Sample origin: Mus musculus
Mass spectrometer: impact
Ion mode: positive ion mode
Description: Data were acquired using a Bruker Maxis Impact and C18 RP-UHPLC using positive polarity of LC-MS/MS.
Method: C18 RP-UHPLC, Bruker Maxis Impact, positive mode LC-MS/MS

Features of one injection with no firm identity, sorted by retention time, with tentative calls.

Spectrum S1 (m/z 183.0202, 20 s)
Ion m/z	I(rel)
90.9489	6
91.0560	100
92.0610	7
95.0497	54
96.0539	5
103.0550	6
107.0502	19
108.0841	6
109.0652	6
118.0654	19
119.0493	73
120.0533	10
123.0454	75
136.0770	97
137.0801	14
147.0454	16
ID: No confident formula. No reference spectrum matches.

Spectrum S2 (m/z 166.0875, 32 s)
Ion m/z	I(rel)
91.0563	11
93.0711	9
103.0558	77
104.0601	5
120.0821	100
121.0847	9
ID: Tentative composition C9H12NO2+. This scan alone may not settle the call.

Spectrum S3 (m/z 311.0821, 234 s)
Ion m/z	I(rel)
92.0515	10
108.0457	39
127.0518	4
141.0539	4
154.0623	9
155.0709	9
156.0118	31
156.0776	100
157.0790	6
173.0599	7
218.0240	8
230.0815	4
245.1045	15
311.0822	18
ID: [M+H]+ of C12H14N4O4S, probably Sulfadimethoxine, COc1cc(NS(=O)(=O)c2ccc(N)cc2)nc(OC)n1. Likely class: Benzene and substituted derivatives. (p = 0.79).
Candidates for C12H14N4O4S [M+H]+, with the chance of each: Sulfadimethoxine, COc1cc(NS(=O)(=O)c2ccc(N)cc2)nc(OC)n1, p=0.79; sulphamoprine, COc1cc(OC)nc(NS(=O)(=O)c2ccc(N)cc2)n1, p=0.09; Sulfadoxine, COc1ncnc(NS(=O)(=O)c2ccc(N)cc2)c1OC, p=0.05; not listed, p=0.07
Assigned peaks: 92.0515 C3H10NS+; 141.0539 C7H9O3+; 155.0709 C8H11O3+; 156.0118 C6H6NO2S+ (piece *S(=O)(=O)c1ccc(N)cc1); 218.0240 C6H8N3O4S+ (piece *S(=O)(=O)Nc1cc(OC)nc(OC)n1); 245.1045 C12H13N4O2+ (loss of H2O2S); 311.0822 C12H15N4O4S+ (precursor)

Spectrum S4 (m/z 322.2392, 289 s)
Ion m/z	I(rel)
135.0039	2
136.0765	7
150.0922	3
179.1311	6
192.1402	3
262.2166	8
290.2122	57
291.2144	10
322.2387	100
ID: Tentatively methyl 12-(5-hydroxy-6-methyl-2-pyridinyl)dodecanoate, COC(=O)CCCCCCCCCCCc1ccc(O)c(C)n1 or a related isomer (C19H31NO3, [M+H]+). (p = 0.51).
Candidates for C19H31NO3 [M+H]+, with the chance of each: methyl 12-(5-hydroxy-6-methyl-2-pyridinyl)dodecanoate, COC(=O)CCCCCCCCCCCc1ccc(O)c(C)n1, p=0.27; not listed, p=0.73
Assigned peaks: 136.0765 C8H10NO+; 150.0922 C9H12NO+; 179.1311 C11H17NO+•; 262.2166 C17H28NO+ (loss of C2H4O2); 290.2122 C18H28NO2+ (loss of CH4O); 322.2387 C19H32NO3+ (precursor)

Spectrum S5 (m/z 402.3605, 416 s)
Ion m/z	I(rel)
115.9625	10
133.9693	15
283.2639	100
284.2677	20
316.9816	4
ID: Tentative composition C23H48NO4+. (p = 0.69).
Candidates, with the chance of each: 2-hexadecanoyloxyethyl-bis(2-hydroxyethyl)-methylazanium, CCCCCCCCCCCCCCCC(=O)OCC[N+](C)(CCO)CCO as [M]+, p=0.24; 2-[2-[2-(methylamino)ethoxy]ethoxy]ethyl hexadecanoate, CCCCCCCCCCCCCCCC(=O)OCCOCCOCCNC as [M+H]+, p=0.05; not listed, p=0.71
Assigned peaks: 283.2639 C18H35O2+

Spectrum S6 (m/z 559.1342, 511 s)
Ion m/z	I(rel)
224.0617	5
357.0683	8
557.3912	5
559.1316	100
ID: Reads as siloxane background ion. This scan alone may not settle the call. (p = 0.93)

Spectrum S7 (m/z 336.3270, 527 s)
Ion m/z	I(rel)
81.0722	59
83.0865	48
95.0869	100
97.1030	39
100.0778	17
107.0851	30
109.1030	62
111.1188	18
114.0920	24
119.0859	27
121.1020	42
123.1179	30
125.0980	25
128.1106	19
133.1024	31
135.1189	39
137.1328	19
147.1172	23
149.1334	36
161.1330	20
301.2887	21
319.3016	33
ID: Ion formula C22H42NO+; adduct and structure open. This scan alone may not settle the call.

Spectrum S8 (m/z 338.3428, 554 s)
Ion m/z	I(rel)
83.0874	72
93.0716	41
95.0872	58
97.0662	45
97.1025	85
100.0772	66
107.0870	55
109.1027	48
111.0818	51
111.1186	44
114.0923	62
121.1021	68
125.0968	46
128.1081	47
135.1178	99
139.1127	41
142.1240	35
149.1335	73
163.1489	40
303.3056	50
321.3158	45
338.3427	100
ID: Ion formula C22H44NO+; adduct and structure open. This scan alone may not settle the call.

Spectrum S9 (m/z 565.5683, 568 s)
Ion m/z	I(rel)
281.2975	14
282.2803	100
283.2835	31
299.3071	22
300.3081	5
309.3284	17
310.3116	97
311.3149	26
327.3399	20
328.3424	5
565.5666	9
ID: Tentative composition C36H73N2O2+. This spectrum alone may not be enough to confirm it. (p = 0.79).
Candidates for C36H72N2O2 [M+H]+, with the chance of each: N-[2-(hexadecanoylamino)ethyl]octadecanamide, CCCCCCCCCCCCCCCCCC(=O)NCCNC(=O)CCCCCCCCCCCCCCC, p=0.11; CCCCCCCCCCCCCCCC(=O)NCCN(CC)C(=O)CCCCCCCCCCCCCCC (in silico), p=0.05; not listed, p=0.84
Assigned peaks: 282.2803 C18H36NO+; 299.3071 C18H39N2O+; 310.3116 C20H40NO+; 565.5666 C36H73N2O2+ (precursor)

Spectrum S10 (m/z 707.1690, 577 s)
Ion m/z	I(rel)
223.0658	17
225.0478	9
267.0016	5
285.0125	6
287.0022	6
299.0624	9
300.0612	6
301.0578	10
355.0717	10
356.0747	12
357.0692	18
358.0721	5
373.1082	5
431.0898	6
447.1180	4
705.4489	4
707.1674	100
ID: Reads as siloxane background ion. This scan alone may not settle the call. (p = 0.93)

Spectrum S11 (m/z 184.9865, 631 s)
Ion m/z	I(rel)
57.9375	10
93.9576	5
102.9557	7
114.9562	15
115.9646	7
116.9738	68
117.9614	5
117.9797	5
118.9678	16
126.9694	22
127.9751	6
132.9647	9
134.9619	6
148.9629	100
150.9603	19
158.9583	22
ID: Reads as inorganic or metal-containing ion. (p = 0.80)

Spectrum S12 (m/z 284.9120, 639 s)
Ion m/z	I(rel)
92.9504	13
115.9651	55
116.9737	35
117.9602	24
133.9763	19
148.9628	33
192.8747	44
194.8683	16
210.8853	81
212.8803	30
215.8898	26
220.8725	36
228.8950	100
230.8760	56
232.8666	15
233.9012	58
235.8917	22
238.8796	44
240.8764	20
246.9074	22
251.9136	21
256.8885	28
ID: Reads as inorganic or metal-containing ion. (p = 0.80)

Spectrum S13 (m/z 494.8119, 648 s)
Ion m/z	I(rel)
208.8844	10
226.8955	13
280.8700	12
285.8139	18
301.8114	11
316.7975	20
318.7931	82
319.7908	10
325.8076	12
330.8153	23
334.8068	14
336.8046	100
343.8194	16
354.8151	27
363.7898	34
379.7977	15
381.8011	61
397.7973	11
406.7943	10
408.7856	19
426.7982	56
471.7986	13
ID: Reads as inorganic or metal-containing ion. (p = 0.80)

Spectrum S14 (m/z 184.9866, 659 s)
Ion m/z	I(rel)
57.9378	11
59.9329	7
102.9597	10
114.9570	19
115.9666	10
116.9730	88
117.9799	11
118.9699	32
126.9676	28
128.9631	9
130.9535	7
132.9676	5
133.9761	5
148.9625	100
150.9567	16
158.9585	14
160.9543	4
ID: Reads as inorganic or metal-containing ion. (p = 0.80)

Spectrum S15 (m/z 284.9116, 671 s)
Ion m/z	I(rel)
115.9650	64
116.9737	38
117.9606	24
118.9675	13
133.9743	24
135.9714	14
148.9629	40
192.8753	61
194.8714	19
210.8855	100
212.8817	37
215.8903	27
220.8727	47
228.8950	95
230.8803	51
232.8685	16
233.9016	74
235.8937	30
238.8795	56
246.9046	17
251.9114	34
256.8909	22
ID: Reads as inorganic or metal-containing ion. (p = 0.80)

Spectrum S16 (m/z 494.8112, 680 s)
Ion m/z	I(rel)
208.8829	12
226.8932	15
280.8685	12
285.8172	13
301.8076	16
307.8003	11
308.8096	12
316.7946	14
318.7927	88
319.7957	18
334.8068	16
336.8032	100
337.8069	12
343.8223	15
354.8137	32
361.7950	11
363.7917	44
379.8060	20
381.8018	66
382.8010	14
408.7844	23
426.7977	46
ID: Reads as inorganic or metal-containing ion. (p = 0.80)

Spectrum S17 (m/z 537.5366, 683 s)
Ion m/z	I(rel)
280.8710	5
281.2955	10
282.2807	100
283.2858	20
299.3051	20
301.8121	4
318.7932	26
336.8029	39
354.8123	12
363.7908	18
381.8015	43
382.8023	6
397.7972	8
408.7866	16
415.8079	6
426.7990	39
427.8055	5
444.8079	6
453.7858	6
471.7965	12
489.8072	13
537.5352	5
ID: Tentatively N-[2-(hexadecanoylamino)ethyl]hexadecanamide, CCCCCCCCCCCCCCCC(=O)NCCNC(=O)CCCCCCCCCCCCCCC or a related isomer (C34H68N2O2, [M+H]+). Much of the strong signal is not assigned to this ion.

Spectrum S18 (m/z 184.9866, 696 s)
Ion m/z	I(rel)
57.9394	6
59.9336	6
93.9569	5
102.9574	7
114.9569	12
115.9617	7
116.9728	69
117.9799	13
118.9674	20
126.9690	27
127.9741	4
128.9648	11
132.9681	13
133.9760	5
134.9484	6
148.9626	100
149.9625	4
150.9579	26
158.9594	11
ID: Reads as inorganic or metal-containing ion. (p = 0.80)

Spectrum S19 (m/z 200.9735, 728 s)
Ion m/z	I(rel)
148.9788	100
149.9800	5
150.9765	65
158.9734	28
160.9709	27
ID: Reads as inorganic or metal-containing ion. (p = 0.80)

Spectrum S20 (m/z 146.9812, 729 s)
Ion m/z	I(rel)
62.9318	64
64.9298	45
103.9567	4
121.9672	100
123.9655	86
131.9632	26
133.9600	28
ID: Reads as inorganic or metal-containing ion. (p = 0.80)

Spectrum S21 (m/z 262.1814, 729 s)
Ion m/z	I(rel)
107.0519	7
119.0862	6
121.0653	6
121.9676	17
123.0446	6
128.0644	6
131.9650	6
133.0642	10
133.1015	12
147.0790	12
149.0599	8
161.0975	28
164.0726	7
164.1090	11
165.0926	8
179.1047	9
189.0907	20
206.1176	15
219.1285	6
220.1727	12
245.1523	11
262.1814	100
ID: Ion formula C16H24NO2+; adduct and structure open. This scan alone may not settle the call.

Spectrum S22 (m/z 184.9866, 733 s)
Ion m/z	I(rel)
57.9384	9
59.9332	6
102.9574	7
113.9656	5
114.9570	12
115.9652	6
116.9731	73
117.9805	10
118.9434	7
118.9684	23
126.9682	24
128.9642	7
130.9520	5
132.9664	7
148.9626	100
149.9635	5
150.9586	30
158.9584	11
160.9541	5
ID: Reads as inorganic or metal-containing ion. (p = 0.80)
